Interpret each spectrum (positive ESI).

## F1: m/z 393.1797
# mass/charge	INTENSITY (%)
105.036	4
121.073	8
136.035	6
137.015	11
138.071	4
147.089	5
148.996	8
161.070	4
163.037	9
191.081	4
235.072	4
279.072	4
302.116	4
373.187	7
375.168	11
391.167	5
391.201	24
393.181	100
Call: Precursor loses H2O to 375.168, C3H9NO2 to 302.116. RT 3.4 min.

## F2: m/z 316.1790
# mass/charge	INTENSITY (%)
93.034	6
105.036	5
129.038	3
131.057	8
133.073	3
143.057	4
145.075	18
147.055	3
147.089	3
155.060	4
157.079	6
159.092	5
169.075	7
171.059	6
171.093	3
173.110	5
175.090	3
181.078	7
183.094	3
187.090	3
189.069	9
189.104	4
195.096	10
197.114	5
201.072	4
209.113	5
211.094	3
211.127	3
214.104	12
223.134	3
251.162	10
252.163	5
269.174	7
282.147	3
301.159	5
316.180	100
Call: Precursor loses CH2O2 + H2O to 252.163. Low-mass fragments fit 155.060 C10H7N2+, 93.034 C6H5O+. RT 3.8 min.

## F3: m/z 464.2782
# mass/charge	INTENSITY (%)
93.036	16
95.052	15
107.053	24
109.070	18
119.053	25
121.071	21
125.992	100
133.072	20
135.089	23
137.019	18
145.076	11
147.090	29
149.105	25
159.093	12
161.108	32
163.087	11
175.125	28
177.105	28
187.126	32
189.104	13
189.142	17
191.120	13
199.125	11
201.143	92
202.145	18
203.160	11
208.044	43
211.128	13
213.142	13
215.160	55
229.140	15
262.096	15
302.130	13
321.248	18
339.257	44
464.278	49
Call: Low-mass fragments fit 145.076 C9H9N2+. RT 3.9 min.

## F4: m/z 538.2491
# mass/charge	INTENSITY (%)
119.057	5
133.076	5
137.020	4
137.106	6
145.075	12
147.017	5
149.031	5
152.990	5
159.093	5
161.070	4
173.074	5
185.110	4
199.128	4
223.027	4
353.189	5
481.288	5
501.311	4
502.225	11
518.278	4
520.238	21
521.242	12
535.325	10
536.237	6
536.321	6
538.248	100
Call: Precursor loses H2O to 520.238. Low-mass fragments fit 133.076 C8H9N2+. RT 3.9 min.

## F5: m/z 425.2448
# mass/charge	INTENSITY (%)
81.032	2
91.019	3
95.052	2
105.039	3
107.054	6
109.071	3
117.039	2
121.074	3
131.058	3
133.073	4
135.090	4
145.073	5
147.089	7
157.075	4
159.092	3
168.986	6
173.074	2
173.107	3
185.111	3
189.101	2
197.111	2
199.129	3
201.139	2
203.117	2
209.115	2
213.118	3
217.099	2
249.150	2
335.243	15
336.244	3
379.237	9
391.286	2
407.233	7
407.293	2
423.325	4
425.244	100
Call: Precursor loses H2O to 407.233, CH2O2 to 379.237. Low-mass fragments fit 173.107 C11H13N2+, 159.092 C10H11N2+. Often a marker: 159.092 (tryptophan immonium); isomers are possible. RT 5.5 min.

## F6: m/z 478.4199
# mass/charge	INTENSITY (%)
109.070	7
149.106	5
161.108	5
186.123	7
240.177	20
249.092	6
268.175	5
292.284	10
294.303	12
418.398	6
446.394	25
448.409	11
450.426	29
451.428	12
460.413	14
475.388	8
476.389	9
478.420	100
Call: Precursor loses CH2O to 448.409, C2H4O2 to 418.398. Low-mass fragments fit 161.108 C10H13N2+. RT 7.9 min.

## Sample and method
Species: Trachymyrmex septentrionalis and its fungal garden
Instrument: impact HD
Extract: dichloromethane:methanol 2:1
Material: fungus garden
Latitude and longitude as deposited: 34.69 N, 78.62 W
Title: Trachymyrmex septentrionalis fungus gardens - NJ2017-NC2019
